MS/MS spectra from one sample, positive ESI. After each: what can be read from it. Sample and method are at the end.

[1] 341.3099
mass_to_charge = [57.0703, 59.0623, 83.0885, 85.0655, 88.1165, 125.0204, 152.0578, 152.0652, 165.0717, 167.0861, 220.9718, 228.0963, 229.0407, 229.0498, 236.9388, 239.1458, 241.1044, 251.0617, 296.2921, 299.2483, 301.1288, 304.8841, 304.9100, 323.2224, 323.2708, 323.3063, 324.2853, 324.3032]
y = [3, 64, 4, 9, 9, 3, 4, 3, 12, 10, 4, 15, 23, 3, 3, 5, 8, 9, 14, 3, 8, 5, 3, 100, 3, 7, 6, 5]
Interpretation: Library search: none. No confident formula. Small ions: 85.0655 C5H9O+. RT = 3.1 min

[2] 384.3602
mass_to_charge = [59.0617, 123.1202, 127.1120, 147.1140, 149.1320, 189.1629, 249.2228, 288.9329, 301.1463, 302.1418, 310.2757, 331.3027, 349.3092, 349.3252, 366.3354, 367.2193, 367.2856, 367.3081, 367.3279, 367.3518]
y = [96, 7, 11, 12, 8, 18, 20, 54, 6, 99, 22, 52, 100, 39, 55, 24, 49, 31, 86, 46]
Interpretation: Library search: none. No confident formula. Small ions: 149.1320 C11H17+, 127.1120 C8H15O+. RT = 2.6 min

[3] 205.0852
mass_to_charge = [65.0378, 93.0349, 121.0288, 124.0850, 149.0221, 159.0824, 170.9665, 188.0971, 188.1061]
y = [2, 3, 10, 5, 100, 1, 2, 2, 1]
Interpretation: [M+H-H2O]+ of C12H14O4, probably Monobutyl phthalate, CCCCOC(=O)c1ccccc1C(=O)O. Likely class: Benzene and substituted derivatives. Confidence 0.81. RT = 3.2 min.
Fragment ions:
  149.0221: C8H5O3+ (piece *C(=O)c1ccccc1C(=O)O)
  121.0288: C7H5O2+ (piece *c1ccccc1C(=O)O)
Candidates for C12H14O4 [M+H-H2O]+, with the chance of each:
  Monobutyl phthalate, CCCCOC(=O)c1ccccc1C(=O)O, p=0.81
  not listed, p=0.19

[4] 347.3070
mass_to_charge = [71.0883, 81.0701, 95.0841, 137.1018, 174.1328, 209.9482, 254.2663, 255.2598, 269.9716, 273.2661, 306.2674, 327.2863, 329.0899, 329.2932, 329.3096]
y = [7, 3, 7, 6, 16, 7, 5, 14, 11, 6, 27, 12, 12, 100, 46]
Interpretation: Tentative composition C20H44O2P+. This scan alone may not settle the call. RT = 3.2 min

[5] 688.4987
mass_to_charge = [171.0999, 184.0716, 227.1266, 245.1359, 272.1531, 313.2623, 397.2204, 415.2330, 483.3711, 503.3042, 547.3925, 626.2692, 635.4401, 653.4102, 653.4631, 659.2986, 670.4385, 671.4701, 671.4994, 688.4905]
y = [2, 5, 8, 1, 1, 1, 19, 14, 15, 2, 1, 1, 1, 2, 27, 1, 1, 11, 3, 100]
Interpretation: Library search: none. No confident formula. Precursor loses NH3 to 671.4701, H2O + NH3 to 653.4631. RT = 2.5 min

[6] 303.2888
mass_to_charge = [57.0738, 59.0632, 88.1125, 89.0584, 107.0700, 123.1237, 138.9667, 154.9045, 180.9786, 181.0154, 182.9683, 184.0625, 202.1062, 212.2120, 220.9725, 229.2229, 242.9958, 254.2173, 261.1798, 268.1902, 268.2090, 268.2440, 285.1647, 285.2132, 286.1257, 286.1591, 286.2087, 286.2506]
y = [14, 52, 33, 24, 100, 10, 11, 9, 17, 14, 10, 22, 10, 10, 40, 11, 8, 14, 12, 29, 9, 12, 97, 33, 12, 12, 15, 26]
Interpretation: Tentative composition C18H39O3+. This ion alone may not settle the call. RT = 2.8 min

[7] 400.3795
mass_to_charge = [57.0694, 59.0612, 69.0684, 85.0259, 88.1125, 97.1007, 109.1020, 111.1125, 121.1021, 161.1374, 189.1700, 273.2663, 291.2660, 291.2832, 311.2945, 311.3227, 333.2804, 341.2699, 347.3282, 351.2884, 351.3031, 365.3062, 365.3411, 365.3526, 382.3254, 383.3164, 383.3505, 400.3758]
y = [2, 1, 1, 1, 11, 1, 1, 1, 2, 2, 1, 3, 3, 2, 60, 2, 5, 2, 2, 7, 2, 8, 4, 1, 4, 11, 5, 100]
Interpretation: Tentative composition C24H50NO3+. Confidence 0.75. RT = 3.0 min.
Fragment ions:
  400.3758: C24H50NO3+ precursor
  383.3505: C24H47O3+ (loss of NH3)
  365.3411: C24H45O2+ (loss of H2O + NH3)
  311.2945: C20H39O2+ (loss of C4H11NO)
  88.1125: C5H14N+
Candidates, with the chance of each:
  2-hydroxyethyl-dimethyl-(2-octadecanoyloxyethyl)azanium, CCCCCCCCCCCCCCCCCC(=O)OCC[N+](C)(C)CCO as [M]+, p=0.10
  23-oxotetracosanoic acid, CC(=O)CCCCCCCCCCCCCCCCCCCCCC(=O)O as [M+NH4]+, p=0.04
  not listed, p=0.86

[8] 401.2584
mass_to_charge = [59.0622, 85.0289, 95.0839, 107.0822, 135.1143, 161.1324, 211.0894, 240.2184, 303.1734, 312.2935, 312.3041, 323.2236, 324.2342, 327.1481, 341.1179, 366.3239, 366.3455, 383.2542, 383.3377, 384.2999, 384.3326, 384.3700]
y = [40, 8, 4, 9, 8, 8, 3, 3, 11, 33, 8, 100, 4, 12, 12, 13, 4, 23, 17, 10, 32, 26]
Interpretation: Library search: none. No confident formula. Small ions: 161.1324 C12H17+, 85.0289 C4H5O2+. RT = 3.2 min

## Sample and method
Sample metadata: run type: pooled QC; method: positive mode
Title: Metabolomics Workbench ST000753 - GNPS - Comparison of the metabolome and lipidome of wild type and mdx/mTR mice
Keywords: Metabolomics Workbench, ST000753, MS analysis
Repository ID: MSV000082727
